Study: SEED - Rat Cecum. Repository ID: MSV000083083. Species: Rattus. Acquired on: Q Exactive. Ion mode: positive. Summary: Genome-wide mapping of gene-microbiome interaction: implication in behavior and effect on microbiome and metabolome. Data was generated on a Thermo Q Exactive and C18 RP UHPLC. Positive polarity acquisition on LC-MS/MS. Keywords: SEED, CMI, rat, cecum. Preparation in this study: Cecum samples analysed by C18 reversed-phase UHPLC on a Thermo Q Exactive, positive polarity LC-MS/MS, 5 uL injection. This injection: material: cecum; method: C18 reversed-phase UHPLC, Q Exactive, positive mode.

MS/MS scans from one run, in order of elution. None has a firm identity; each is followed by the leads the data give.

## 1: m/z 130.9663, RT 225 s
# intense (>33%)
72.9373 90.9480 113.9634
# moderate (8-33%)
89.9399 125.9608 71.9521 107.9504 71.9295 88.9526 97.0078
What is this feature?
Reads as inorganic or metal-containing ion. Confidence 0.80.

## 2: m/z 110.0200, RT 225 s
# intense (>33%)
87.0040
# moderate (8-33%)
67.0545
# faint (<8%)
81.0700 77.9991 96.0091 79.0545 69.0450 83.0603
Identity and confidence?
Likely magnesium adduct ion: MgC2H4N3O+. This scan alone may not settle the call. Confidence 0.90.

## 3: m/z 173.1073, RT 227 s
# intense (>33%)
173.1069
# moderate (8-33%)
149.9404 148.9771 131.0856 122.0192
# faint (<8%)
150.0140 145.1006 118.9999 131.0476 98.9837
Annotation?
Reads as inorganic or metal-containing ion. This scan alone may not settle the call. Confidence 0.78.

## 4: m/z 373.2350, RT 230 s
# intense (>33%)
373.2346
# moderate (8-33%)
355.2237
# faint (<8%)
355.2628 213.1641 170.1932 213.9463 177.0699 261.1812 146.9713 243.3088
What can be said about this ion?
Best ion formula, uncertain: C21H34NaO4+. Confidence 0.84.
Assigned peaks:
- 213.1641 = C16H21+
- 261.1812 = C15H26NaO2+
- 355.2237 = C21H32NaO3+ loss of H2O
- 373.2346 = C21H34NaO4+ (precursor)

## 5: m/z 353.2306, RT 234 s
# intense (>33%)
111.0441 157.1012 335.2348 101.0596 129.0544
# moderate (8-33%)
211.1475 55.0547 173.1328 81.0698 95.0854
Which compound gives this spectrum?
Best ion formula, uncertain: C20H33O5+. Confidence 0.68.
Assigned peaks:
- 55.0547 = C4H7+
- 81.0698 = C6H9+
- 95.0854 = C7H11+
- 101.0596 = C5H9O2+
- 111.0441 = C6H7O2+
- 129.0544 = C6H9O3+
- 157.1012 = C12H13+
- 173.1328 = C13H17+

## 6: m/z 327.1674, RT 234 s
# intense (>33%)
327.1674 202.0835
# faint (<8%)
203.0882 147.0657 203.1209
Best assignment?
C17H24N2NaO3+; most likely C17H24N2O3 as [M+Na]+. No structure assigned. This scan alone may not settle the call. Confidence 0.75.
Assigned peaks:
- 202.0835 = C10H13NNaO2+
- 327.1674 = C17H24N2NaO3+ (precursor)

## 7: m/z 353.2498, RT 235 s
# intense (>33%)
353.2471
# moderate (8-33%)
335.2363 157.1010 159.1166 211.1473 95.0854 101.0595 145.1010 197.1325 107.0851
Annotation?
Small ions: 145.1010 C11H13+, 107.0851 C8H11+, 101.0595 C5H9O2+, 95.0854 C7H11+.

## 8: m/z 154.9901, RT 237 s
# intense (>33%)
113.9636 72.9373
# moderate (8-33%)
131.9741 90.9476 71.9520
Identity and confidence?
Reads as inorganic or metal-containing ion. Confidence 0.80.

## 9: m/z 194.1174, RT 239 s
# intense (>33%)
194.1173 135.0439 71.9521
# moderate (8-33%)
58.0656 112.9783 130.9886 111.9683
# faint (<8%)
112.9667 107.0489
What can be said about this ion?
C11H16NO2+; most likely C11H16NO2 as [M]+. No structure assigned. Confidence 0.81.
Assigned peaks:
- 58.0656 = C3H8N+
- 107.0489 = C7H7O+ loss of C4H9NO
- 135.0439 = C8H7O2+ loss of C3H9N
- 194.1173 = C11H16NO2+ (precursor)
Chance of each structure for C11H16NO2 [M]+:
- (4-carboxyphenyl)methyl-trimethylazanium, C[N+](C)(C)Cc1ccc(C(=O)O)cc1 0.48
- (3-carboxyphenyl)methyl-trimethylazanium, C[N+](C)(C)Cc1cccc(C(=O)O)c1 0.03
- other 0.49

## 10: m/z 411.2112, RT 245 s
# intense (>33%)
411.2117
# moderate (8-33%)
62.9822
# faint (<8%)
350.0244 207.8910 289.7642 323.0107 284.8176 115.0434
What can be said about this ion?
Best ion formula, uncertain: C24H31N2O2S+. This scan alone may not settle the call.

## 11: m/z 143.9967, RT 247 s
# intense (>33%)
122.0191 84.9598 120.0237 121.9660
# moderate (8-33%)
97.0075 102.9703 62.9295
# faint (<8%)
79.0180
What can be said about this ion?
Reads as inorganic or metal-containing ion. This scan alone may not settle the call. Confidence 0.78.

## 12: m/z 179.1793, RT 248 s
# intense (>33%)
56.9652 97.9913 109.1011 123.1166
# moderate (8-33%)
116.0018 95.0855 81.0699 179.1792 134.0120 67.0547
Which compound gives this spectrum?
Composition C13H23+; not identified further. Much of the strong signal is not assigned to this ion.

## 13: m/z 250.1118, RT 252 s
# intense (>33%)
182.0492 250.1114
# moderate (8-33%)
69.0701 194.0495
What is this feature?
Tentatively N-(3-methylbut-2-enyl)-2-methylsulfanyl-7H-purin-6-amine, CSc1nc(NCC=C(C)C)c2[nH]cnc2n1 (C11H15N5S, [M+H]+). Confidence 0.62.
Assigned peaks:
- 69.0701 = C5H9+
- 182.0492 = C6H8N5S+ loss of C5H8
- 194.0495 = C7H8N5S+ loss of C4H8
- 250.1114 = C11H16N5S+ (precursor)
Chance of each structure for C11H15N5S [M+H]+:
- N-(3-methylbut-2-enyl)-2-methylsulfanyl-7H-purin-6-amine, CSc1nc(NCC=C(C)C)c2[nH]cnc2n1 0.62
- other 0.38

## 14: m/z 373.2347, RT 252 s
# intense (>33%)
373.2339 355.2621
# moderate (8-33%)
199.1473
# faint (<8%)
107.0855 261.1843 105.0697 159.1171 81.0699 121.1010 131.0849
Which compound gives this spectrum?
Best ion formula, uncertain: C21H34NaO4+.

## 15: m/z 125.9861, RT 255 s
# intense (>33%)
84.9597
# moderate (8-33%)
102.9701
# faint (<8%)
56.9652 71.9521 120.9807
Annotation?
Likely calcium adduct ion: CaC3H4NO2+. Confidence 0.65.

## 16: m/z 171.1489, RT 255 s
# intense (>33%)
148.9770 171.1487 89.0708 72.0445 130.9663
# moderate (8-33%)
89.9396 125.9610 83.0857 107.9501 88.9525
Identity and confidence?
Best ion formula, uncertain: C9H19N2O+.

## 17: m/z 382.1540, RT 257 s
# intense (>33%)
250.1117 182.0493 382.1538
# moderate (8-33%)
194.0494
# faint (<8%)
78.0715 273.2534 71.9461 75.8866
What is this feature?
[M+H]+ of C16H23N5O4S, probably CSc1nc(NCC=C(C)C)c2ncn(C3OC(CO)C(O)C3O)c2n1. Class: Purine nucleosides. Confidence 0.76.
Assigned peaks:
- 182.0493 = C6H8N5S+
- 194.0494 = C7H8N5S+
- 250.1117 = C11H16N5S+ from *n1cnc2c(NCC=C(C)C)nc(SC)nc21
- 382.1538 = C16H24N5O4S+ (precursor)
Chance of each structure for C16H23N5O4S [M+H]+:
- CSc1nc(NCC=C(C)C)c2ncn(C3OC(CO)C(O)C3O)c2n1 0.76
- other 0.24

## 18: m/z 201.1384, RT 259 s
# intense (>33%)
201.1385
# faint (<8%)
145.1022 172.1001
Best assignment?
Composition C13H17N2+; not identified further. This scan alone may not settle the call.

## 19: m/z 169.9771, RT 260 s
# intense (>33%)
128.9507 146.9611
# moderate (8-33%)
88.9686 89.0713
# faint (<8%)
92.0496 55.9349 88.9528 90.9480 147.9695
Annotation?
Reads as inorganic or metal-containing ion. Confidence 0.80.

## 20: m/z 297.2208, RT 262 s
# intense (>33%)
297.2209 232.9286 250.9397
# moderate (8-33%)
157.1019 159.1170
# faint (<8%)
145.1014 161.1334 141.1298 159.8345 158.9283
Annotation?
Composition C21H29O+; not identified further. This scan alone may not settle the call.

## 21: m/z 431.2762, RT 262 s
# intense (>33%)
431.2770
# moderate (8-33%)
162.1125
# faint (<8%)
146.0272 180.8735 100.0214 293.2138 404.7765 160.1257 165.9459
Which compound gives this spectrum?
Best ion formula, uncertain: C24H40NaO5+. This scan alone may not settle the call.

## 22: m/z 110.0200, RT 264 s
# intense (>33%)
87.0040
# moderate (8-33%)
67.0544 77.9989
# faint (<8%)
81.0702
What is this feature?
Likely magnesium adduct ion: MgC2H4N3O+. This scan alone may not settle the call. Confidence 0.90.

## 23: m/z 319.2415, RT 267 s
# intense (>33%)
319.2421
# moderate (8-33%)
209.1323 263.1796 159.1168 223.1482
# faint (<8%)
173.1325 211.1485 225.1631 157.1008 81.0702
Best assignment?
Best ion formula, uncertain: C24H31+. Confidence 0.77.
Assigned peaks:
- 81.0702 = C6H9+
- 157.1008 = C12H13+
- 159.1168 = C12H15+
- 173.1325 = C13H17+
- 209.1323 = C16H17+
- 211.1485 = C16H19+
- 223.1482 = C17H19+ loss of C7H12
- 225.1631 = C17H21+ loss of C7H10
- 263.1796 = C20H23+ loss of C4H8
- 319.2421 = C24H31+ (precursor)

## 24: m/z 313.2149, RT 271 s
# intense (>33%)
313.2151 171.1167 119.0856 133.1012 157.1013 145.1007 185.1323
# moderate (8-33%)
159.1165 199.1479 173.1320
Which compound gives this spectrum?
Best ion formula, uncertain: C21H29O2+. Confidence 0.81.
Assigned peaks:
- 119.0856 = C9H11+
- 133.1012 = C10H13+
- 145.1007 = C11H13+
- 157.1013 = C12H13+
- 159.1165 = C12H15+
- 171.1167 = C13H15+
- 173.1320 = C13H17+
- 185.1323 = C14H17+
- 199.1479 = C15H19+
- 313.2151 = C21H29O2+ (precursor)

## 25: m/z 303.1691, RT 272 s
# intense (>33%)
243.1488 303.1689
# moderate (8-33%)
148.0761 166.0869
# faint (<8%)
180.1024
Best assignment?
Tentatively CCC1=C(C)C(=O)NC1=Cc1[nH]c(C)c(CCC(=O)O)c1C or a related isomer (C17H22N2O3, [M+H]+). Class: Tetrapyrroles and derivatives. Confidence 0.51.
Assigned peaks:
- 148.0761 = C9H10NO+
- 166.0869 = C9H12NO2+
- 180.1024 = C10H14NO2+
- 243.1488 = C15H19N2O+ loss of C2H4O2
- 303.1689 = C17H23N2O3+ (precursor)
Chance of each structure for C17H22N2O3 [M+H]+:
- CCC1=C(C)C(=O)NC1=Cc1[nH]c(C)c(CCC(=O)O)c1C 0.29
- CCC1=C(CC)C(=Cc2[nH]cc(CCC(=O)O)c2C)NC1=O 0.05
- CCC1=C(C)C(=O)NC1=Cc1cc(C)c(CCCC(=O)O)[nH]1 0.04
- other 0.62

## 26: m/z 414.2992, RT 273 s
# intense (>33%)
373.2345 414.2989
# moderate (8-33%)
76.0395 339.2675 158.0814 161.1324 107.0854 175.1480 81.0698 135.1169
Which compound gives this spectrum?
Composition C26H40NO3+; not identified further. Class: Steroids and steroid derivatives. Confidence 0.95.
Assigned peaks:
- 76.0395 = C2H6NO2+
- 81.0698 = C6H9+
- 107.0854 = C8H11+
- 135.1169 = C10H15+
- 158.0814 = C7H12NO3+
- 161.1324 = C12H17+
- 175.1480 = C13H19+
- 339.2675 = C24H35O+ loss of C2H5NO2
- 414.2989 = C26H40NO3+ (precursor)

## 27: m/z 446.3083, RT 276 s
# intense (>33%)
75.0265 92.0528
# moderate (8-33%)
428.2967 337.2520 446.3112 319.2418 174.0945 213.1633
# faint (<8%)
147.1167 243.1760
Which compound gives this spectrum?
Best ion formula, uncertain: C27H44NO2S+. Confidence 0.51.
Assigned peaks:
- 75.0265 = C3H7S+
- 92.0528 = C3H10NS+
- 147.1167 = C11H15+
- 174.0945 = C8H16NOS+
- 213.1633 = C16H21+
- 319.2418 = C24H31+
- 337.2520 = C24H33O+
- 428.2967 = C27H42NOS+ loss of H2O
- 446.3112 = C27H44NO2S+ (precursor)
Chance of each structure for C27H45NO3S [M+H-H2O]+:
- CSCCNC(=O)CCC(C)C1CCC2C3C(=O)CC4CC(O)CCC4(C)C3CCC12C (in silico) 0.14
- other 0.86

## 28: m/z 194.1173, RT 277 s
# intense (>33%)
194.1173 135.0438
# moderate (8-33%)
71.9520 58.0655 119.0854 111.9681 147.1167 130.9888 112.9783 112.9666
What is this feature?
C11H16NO2+; most likely C11H16NO2 as [M]+. No structure assigned. Confidence 0.79.
Assigned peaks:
- 58.0655 = C3H8N+
- 119.0854 = C9H11+ loss of C2H5NO2
- 135.0438 = C8H7O2+ loss of C3H9N
- 194.1173 = C11H16NO2+ (precursor)
Chance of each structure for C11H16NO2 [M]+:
- (4-carboxyphenyl)methyl-trimethylazanium, C[N+](C)(C)Cc1ccc(C(=O)O)cc1 0.48
- (3-carboxyphenyl)methyl-trimethylazanium, C[N+](C)(C)Cc1cccc(C(=O)O)c1 0.03
- other 0.49

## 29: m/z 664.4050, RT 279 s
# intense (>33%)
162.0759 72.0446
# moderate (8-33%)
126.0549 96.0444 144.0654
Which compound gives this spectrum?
Small ions: 144.0654 C6H10NO3+, 126.0549 C6H8NO2+, 96.0444 C5H6NO+, 72.0446 C3H6NO+. Candidate ion formulas, none certain: C36H58NO10+ (81% of fragment height).

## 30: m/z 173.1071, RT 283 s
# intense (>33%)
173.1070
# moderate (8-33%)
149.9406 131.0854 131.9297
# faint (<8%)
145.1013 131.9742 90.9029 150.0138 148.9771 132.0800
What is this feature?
Composition C11H13N2+; not identified further. This scan alone may not settle the call.

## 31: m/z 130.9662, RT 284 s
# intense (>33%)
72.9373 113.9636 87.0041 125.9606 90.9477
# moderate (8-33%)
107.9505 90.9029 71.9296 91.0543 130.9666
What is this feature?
Reads as inorganic or metal-containing ion. Confidence 0.80.

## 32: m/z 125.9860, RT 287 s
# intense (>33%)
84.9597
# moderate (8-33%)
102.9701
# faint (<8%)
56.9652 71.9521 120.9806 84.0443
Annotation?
Likely calcium adduct ion: CaC3H4NO2+. Confidence 0.65.

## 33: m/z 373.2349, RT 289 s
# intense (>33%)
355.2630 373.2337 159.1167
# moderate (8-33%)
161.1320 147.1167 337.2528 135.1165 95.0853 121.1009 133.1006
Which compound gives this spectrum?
Best ion formula, uncertain: C21H34NaO4+. Confidence 0.50.
Assigned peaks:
- 95.0853 = C7H11+
- 121.1009 = C9H13+
- 133.1006 = C10H13+
- 135.1165 = C10H15+
- 147.1167 = C11H15+
- 159.1167 = C12H15+
- 161.1320 = C12H17+
- 373.2337 = C21H34NaO4+ (precursor)
Chance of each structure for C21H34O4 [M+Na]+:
- Tetrahydrocorticosterone, CC12CC(O)C3C(CCC4CC(O)CCC43C)C1CCC2C(=O)CO 0.38
- other 0.62

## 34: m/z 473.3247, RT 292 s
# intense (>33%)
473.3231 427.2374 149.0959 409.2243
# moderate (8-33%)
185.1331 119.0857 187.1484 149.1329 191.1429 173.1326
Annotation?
Small ions: 173.1326 C13H17+, 149.1329 C11H17+, 149.0959 C10H13O+, 119.0857 C9H11+.
